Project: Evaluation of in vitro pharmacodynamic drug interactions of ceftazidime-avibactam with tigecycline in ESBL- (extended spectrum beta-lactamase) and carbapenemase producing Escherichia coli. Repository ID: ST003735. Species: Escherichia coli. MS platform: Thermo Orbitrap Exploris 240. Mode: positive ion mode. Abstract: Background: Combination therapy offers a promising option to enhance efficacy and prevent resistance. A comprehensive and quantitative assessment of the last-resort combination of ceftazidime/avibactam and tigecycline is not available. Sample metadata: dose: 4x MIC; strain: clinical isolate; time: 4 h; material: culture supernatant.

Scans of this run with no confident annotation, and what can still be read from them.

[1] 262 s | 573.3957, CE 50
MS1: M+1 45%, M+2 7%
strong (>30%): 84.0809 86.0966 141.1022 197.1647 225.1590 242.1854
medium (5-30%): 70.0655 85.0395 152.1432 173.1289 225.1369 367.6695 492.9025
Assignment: Fragments with one fitting formula: 152.1432 C10H18N+, 141.1022 C7H13N2O+, 86.0966 C5H12N+, 85.0395 C3H5N2O+, 84.0809 C5H10N+, 70.0655 C4H8N+. Commonly read as 86.0966 (leucine or isoleucine immonium), 84.0809 (lysine or pipecolate immonium), 70.0655 (proline immonium), though other structures fit. No formula scored well. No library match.

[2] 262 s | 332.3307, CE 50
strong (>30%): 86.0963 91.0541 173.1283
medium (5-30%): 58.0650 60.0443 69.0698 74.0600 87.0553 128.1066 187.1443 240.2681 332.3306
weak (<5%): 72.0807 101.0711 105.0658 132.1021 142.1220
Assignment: [M]+ of C23H42N; probably Benzyl-dimethyl-tetradecylammonium, CCCCCCCCCCCCCC[N+](C)(C)Cc1ccccc1 or a near isomer. Class: Benzene and substituted derivatives. The spectrum may be mixed.
Fragment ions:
  58.0650 = C3H8N+
  69.0698 = C5H9+
  72.0807 = C4H10N+
  86.0963 = C5H12N+
  91.0541 = C7H7+
  240.2681 = C16H34N+ (loss of C7H8)
  332.3306 = C23H42N+ precursor
Candidates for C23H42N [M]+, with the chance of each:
  Benzyl-dimethyl-tetradecylammonium, CCCCCCCCCCCCCC[N+](C)(C)Cc1ccccc1 (79%)
  benzyl-dodecyl-diethylazanium, CCCCCCCCCCCC[N+](CC)(CC)Cc1ccccc1 (7%)
  none of these (14%)

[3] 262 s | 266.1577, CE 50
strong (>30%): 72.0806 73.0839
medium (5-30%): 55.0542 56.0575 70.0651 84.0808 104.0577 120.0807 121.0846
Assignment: C14H21N2O3+; most likely C14H20N2O3 as [M+H]+. No structure assigned. The selected precursor is its M+1 isotope peak.

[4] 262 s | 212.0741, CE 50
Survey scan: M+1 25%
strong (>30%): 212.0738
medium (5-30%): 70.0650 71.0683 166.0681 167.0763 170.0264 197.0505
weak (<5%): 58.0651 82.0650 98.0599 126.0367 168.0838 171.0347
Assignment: Mass differences fit C3H6 to 170.0264, CO2 to 168.0838, CH2O2 to 166.0681. Candidate ion formulas, none certain: C10H14NO2S+ (score 0.78, explains 84%). The first would be C10H13NO2S as [M+H]+. Assuming C10H14NO2S+: assigned ions: 170.0264 C7H8NO2S+, 168.0838 C9H14NS+, 166.0681 C9H12NS+, 126.0367 C6H8NS+, 98.0599 C5H8NO+, 82.0650 C5H8N+, 70.0650 C4H8N+, 58.0651 C3H8N+. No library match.

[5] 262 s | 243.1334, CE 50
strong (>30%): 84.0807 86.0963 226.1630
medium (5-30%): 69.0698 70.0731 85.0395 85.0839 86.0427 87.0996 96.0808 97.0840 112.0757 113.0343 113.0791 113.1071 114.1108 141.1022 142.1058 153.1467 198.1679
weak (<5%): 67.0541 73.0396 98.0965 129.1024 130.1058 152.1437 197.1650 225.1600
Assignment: The ion is C11H19N2O4+. A better scan would help confirm this. Some main peaks are unassigned, so the spectrum may be mixed. The spectrum may be mixed.

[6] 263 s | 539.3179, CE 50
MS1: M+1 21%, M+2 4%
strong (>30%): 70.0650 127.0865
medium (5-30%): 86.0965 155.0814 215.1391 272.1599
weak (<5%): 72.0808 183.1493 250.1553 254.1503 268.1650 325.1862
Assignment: [M+H]+ of C25H42N6O7; a weak lead is CCC(C)C(NC(=O)C1CCCN1C(=O)CN)C(=O)NCC(=O)N1CCCC1C(=O)NC(C(=O)O)C(C)C or something close to it. Class: Polypeptides.
Fragment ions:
  70.0650 = C4H8N+
  86.0965 = C5H12N+
  127.0865 = C6H11N2O+
  155.0814 = C7H11N2O2+
  183.1493 = C10H19N2O+
  215.1391 = C10H19N2O3+
  272.1599 = C12H22N3O4+
Candidates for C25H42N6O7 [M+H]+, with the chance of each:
  CCC(C)C(NC(=O)C1CCCN1C(=O)CN)C(=O)NCC(=O)N1CCCC1C(=O)NC(C(=O)O)C(C)C (24%)
  CC(C)CC(NC(=O)C1CCCN1C(=O)CN)C(=O)NCC(=O)N1CCCC1C(=O)NC(C(=O)O)C(C)C (in silico) (5%)
  none of these (71%)

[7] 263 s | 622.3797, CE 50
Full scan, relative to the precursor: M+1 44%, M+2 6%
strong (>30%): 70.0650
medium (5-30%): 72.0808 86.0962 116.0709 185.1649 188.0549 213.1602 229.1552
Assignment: Fragments with one fitting formula: 116.0709 C5H10NO2+, 86.0962 C5H12N+, 72.0808 C4H10N+, 70.0650 C4H8N+. Commonly read as 86.0962 (leucine or isoleucine immonium), 70.0650 (proline immonium), though other structures fit. No formula scored well. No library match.

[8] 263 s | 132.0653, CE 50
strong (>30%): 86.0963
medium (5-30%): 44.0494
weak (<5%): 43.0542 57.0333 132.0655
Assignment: The ion is C5H10NO3+. Some main peaks are unassigned, so the spectrum may be mixed. The spectrum may be mixed.

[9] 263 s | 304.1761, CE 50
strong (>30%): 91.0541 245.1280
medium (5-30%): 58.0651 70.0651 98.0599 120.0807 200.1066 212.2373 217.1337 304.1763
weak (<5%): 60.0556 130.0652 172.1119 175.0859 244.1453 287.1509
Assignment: [M+H]+ of C15H21N5O2; probably N=C(N)NCCCC1NC(=O)C(Cc2ccccc2)NC1=O or a near isomer. Class: Carboxylic acids and derivatives. The spectrum may be mixed.
Fragment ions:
  58.0651 = C3H8N+
  70.0651 = C4H8N+
  91.0541 = C7H7+
  98.0599 = C5H8NO+
  120.0807 = C8H10N+
  200.1066 = C13H14NO+
  217.1337 = C13H17N2O+ (loss of C2H5N3O)
  245.1280 = C14H17N2O2+ (loss of CH5N3)
  287.1509 = C15H19N4O2+ (loss of NH3)
  304.1763 = C15H22N5O2+ precursor
Candidates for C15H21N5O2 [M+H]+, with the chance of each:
  N=C(N)NCCCC1NC(=O)C(Cc2ccccc2)NC1=O (77%)
  none of these (23%)

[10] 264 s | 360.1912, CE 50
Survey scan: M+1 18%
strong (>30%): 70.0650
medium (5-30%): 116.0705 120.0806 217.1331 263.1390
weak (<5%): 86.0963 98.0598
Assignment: [M+H]+ of C19H25N3O4; probably Pro-Pro-Phe, O=C(O)C(Cc1ccccc1)NC(=O)C1CCCN1C(=O)C1CCCN1 or a near isomer. Class: Polypeptides.
Fragment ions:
  70.0650 = C4H8N+
  116.0705 = C5H10NO2+
  120.0806 = C8H10N+
  217.1331 = C13H17N2O+
  263.1390 = C14H19N2O3+ (loss of C5H7NO)
Candidates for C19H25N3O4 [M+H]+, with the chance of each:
  Pro-Pro-Phe, O=C(O)C(Cc1ccccc1)NC(=O)C1CCCN1C(=O)C1CCCN1 (73%)
  none of these (27%)

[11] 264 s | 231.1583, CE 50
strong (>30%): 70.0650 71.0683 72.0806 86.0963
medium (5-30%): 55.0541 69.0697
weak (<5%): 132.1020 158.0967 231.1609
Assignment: Fragments with one fitting formula: 86.0963 C5H12N+, 72.0806 C4H10N+, 70.0650 C4H8N+, 69.0697 C5H9+, 55.0541 C4H7+. Commonly read as 86.0963 (leucine or isoleucine immonium), 70.0650 (proline immonium), though other structures fit. No formula scored well. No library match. The spectrum may be mixed.

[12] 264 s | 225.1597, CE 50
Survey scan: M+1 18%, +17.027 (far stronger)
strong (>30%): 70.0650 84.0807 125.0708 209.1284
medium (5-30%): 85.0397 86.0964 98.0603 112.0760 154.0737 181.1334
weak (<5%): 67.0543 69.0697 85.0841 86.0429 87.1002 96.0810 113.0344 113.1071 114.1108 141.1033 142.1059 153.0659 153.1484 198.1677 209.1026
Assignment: C12H21N2O2+; most likely C12H20N2O2 as [M+H]+. No structure assigned.
Fragment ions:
  70.0650 = C4H8N+
  84.0807 = C5H10N+
  85.0397 = C3H5N2O+
  86.0964 = C5H12N+
  98.0603 = C5H8NO+
  112.0760 = C6H10NO+
  125.0708 = C6H9N2O+
  154.0737 = C7H10N2O2+•
  181.1334 = C10H17N2O+ (loss of C2H4O)
  209.1284 = C11H17N2O2+ (loss of CH4)
Candidates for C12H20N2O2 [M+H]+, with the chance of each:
  CCC(C)CC1NC(=O)C2CCCN2C1=O (35%)
  CC(C)CC1NC(=O)C2CCCCN2C1=O (15%)
  Prolyldiketopiperazine B, CC(C)CCC1NC(=O)C2CCCN2C1=O (4%)
  none of these (46%)

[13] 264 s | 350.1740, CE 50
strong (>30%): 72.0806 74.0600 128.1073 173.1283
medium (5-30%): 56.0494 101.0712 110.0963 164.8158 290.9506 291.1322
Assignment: [M+H]+ of C14H27N3O5S; a weak lead is Thr-Val-Met, CSCCC(NC(=O)C(NC(=O)C(N)C(C)O)C(C)C)C(=O)O or something close to it. Class: Carboxylic acids and derivatives.
Fragment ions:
  56.0494 = C3H6N+
  72.0806 = C4H10N+
  74.0600 = C3H8NO+
  101.0712 = C4H9N2O+
  110.0963 = C7H12N+
  128.1073 = C7H14NO+
  173.1283 = C8H17N2O2+
Candidates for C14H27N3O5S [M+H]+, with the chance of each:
  Thr-Val-Met, CSCCC(NC(=O)C(NC(=O)C(N)C(C)O)C(C)C)C(=O)O (66%)
  Val-Thr-Met, CSCCC(NC(=O)C(NC(=O)C(N)C(C)C)C(C)O)C(=O)O (5%)
  none of these (29%)

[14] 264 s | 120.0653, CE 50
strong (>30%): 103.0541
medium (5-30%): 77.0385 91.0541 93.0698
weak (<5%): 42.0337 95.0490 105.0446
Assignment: The ion is C4H10NO3+. The spectrum may be mixed.

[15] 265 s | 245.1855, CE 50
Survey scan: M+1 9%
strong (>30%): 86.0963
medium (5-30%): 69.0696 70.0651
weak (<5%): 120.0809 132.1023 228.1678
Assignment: [M+H]+ of C12H24N2O3; a weak lead is H-Leu-Ile-OH, CCC(C)C(NC(=O)C(N)CC(C)C)C(=O)O or something close to it. Class: Carboxylic acids and derivatives.
Fragment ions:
  69.0696 = C5H9+
  70.0651 = C4H8N+
  86.0963 = C5H12N+

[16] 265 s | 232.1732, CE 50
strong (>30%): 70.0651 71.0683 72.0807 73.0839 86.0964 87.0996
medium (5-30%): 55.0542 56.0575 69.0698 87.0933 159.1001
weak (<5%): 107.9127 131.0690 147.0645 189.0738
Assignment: [M+H]+ of C11H22N2O3; a weak lead is ValylIsoleucine, CCC(C)C(NC(=O)C(N)C(C)C)C(=O)O or something close to it. The selected precursor is its M+1 isotope peak.

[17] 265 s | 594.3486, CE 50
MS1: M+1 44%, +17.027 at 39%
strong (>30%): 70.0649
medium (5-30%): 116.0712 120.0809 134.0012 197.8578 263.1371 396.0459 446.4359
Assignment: Tentative composition C29H48N5O8+. A better scan would help confirm this.
Fragment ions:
  70.0649 = C4H8N+
  116.0712 = C5H10NO2+
  120.0809 = C8H10N+

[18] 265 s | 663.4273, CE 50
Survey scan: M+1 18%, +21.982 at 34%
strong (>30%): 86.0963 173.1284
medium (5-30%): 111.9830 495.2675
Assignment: Tentative composition C30H59N6O10+. This ion alone may not settle the call.
Fragment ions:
  86.0963 = C5H12N+
  173.1284 = C8H17N2O2+

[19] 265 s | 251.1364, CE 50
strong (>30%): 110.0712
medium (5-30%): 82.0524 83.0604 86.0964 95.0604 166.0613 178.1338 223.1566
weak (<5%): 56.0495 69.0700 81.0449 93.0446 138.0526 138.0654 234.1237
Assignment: The ion is C11H20N2NaO3+. This ion alone may not settle the call. The spectrum may be mixed.
